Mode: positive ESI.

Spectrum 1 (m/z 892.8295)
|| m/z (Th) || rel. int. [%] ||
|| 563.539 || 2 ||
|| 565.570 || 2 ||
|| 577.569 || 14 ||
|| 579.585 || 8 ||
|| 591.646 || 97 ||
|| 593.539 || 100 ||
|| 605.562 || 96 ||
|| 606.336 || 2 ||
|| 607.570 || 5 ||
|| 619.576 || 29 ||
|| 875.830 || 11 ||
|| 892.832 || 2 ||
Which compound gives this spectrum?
The ion is C56H110NO6+. Elutes at 1733 s.

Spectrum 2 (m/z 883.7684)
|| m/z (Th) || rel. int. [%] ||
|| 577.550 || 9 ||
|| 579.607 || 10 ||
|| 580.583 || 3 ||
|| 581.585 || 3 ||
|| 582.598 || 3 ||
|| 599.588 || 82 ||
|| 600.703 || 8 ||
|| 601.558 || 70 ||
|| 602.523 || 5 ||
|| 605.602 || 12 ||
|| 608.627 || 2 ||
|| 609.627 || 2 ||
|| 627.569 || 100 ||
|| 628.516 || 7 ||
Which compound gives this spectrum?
The ion is C55H104NaO6+. This scan alone may not settle the call. Elutes at 1715 s.

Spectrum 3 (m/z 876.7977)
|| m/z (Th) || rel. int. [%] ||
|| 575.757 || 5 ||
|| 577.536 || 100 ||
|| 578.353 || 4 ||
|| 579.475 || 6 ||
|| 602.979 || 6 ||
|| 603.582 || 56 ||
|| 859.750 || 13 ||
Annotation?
Tentative composition C55H106NO6+. This scan alone may not settle the call. Elutes at 1702 s.

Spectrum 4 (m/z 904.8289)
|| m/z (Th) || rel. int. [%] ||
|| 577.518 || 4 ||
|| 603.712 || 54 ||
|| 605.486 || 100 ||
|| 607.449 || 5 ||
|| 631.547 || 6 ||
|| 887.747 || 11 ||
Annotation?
Tentative composition C57H110NO6+. Much of the strong signal is not assigned to this ion. Elutes at 1714 s.

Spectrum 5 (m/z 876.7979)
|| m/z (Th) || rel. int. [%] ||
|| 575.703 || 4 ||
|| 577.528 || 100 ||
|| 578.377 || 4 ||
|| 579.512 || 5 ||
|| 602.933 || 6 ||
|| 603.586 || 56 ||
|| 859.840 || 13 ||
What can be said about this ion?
The ion is C55H106NO6+. This scan alone may not settle the call. Elutes at 1734 s.

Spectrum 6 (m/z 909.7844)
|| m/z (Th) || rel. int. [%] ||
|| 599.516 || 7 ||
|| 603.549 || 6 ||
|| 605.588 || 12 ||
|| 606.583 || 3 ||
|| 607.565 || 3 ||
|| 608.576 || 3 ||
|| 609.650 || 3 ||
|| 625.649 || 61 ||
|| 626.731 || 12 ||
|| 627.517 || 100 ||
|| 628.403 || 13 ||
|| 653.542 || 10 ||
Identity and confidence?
The ion is C57H106NaO6+. This scan alone may not settle the call. Elutes at 1710 s.

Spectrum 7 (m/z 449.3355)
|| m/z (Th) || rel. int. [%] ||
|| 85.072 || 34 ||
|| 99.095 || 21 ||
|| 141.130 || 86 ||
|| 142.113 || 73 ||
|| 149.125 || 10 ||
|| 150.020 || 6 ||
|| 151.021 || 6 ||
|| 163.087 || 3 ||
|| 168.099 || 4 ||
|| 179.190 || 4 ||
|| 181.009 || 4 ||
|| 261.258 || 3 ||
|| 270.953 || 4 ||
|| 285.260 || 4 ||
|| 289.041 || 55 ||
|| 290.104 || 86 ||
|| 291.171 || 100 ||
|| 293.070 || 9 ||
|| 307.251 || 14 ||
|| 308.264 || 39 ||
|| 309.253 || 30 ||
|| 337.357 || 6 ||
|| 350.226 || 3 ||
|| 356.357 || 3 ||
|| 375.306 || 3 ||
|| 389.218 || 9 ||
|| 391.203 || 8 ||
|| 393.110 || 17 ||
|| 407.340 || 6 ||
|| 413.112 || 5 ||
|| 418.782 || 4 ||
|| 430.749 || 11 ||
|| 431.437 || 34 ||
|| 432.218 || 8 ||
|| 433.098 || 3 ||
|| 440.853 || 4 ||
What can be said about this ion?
Tentative composition C26H45N2O4+. This scan alone may not settle the call. Much of the strong signal is not assigned to this ion. Elutes at 1735 s.

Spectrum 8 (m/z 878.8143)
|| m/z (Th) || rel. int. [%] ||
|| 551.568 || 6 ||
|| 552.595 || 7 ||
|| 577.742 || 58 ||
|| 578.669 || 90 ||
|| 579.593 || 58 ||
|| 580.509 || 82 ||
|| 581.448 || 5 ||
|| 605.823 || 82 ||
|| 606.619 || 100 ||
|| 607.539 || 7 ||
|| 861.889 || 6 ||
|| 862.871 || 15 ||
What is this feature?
Tentative composition C55H108NO6+. Elutes at 1708 s.

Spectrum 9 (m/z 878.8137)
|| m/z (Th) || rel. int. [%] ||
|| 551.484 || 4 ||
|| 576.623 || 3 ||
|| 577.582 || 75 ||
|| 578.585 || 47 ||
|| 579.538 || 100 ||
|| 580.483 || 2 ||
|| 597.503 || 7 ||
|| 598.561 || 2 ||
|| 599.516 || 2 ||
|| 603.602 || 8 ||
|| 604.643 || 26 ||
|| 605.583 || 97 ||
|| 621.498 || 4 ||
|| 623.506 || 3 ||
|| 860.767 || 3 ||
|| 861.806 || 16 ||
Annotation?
The ion is C55H108NO6+. This scan alone may not settle the call. Elutes at 1731 s.

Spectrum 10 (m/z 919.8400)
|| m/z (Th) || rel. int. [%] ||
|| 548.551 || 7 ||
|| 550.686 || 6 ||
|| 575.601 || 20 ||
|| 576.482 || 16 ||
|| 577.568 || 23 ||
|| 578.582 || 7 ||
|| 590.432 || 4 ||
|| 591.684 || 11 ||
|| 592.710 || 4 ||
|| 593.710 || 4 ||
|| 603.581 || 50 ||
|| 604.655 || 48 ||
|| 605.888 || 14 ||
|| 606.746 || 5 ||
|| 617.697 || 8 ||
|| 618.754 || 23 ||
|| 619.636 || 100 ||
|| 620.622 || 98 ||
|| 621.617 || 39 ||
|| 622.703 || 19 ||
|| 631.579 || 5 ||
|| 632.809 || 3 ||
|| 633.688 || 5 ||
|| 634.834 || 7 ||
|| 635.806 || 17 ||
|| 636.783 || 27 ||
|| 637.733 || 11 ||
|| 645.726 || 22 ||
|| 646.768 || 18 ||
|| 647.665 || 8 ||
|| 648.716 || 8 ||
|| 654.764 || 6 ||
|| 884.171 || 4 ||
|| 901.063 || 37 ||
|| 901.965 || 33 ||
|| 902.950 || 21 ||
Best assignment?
Tentative composition C57H111N2O6+. This scan alone may not settle the call. Elutes at 1712 s.

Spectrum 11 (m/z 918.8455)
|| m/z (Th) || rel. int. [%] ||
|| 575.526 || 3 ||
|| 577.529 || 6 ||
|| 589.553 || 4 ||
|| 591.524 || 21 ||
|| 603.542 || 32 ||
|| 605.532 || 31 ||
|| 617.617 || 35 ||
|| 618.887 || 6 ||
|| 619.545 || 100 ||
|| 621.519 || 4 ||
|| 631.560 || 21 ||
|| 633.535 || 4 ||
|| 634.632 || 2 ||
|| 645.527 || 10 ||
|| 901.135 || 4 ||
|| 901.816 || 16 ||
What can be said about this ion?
The ion is C58H112NO6+. Elutes at 1730 s.

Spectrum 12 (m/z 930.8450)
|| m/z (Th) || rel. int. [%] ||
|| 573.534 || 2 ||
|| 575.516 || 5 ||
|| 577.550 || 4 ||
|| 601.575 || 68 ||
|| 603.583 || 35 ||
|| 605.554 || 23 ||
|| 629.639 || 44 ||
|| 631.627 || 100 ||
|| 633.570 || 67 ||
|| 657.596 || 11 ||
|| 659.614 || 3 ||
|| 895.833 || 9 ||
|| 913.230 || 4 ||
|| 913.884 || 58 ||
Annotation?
Tentative composition C59H112NO6+. Confidence 0.81. Elutes at 1718 s.
Peak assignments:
601.575 C37H77O5+
633.570 C40H75NO4+•

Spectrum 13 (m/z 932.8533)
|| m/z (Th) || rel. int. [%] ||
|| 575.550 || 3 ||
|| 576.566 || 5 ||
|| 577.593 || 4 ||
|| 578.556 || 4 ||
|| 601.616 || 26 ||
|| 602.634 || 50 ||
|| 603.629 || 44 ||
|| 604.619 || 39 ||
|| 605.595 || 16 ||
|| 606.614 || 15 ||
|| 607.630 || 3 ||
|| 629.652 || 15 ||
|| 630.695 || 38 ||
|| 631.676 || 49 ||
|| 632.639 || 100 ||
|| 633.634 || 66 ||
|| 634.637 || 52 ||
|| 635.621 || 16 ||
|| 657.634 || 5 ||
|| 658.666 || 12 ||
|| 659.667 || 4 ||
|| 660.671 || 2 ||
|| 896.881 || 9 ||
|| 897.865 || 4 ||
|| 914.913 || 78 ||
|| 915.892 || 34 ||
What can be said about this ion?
Tentative composition C59H112NO6+. The selected precursor is its M+2 isotope peak. Elutes at 1716 s.

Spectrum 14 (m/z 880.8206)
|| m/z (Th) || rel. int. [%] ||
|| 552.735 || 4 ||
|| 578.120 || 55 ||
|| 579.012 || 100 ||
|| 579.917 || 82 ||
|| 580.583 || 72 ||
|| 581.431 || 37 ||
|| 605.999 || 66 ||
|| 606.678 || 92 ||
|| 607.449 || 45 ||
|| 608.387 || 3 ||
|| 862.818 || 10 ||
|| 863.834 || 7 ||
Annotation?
Tentative composition C55H108NO6+. The selected precursor is its M+2 isotope peak. Elutes at 1710 s.

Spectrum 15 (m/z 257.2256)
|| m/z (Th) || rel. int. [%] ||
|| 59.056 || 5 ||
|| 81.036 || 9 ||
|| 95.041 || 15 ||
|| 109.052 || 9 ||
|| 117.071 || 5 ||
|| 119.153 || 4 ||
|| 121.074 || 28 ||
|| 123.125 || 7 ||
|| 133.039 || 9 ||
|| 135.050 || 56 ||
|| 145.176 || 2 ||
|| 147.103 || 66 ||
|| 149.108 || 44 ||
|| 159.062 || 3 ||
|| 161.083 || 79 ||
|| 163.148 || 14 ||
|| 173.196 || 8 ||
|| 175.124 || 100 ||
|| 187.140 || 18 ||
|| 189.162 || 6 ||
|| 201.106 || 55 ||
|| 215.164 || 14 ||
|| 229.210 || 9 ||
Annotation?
The ion is C19H29+. This scan alone may not settle the call. Much of the strong signal is not assigned to this ion. Elutes at 1704 s.

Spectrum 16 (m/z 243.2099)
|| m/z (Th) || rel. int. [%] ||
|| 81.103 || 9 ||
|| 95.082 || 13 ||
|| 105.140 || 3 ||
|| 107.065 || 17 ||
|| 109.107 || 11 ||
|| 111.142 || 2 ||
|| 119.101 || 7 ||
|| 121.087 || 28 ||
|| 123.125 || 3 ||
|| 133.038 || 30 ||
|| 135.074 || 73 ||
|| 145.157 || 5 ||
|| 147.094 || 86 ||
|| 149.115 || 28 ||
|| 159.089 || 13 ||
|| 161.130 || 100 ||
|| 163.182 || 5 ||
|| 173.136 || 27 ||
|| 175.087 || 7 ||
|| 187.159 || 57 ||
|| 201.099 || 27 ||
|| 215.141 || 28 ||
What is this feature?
The ion is C18H27+. This scan alone may not settle the call. Much of the strong signal is not assigned to this ion. Elutes at 1700 s.

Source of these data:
Source: Homo sapiens
Method: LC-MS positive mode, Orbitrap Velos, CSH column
Extract: modified Folch chloroform/methanol
Material: plasma
Data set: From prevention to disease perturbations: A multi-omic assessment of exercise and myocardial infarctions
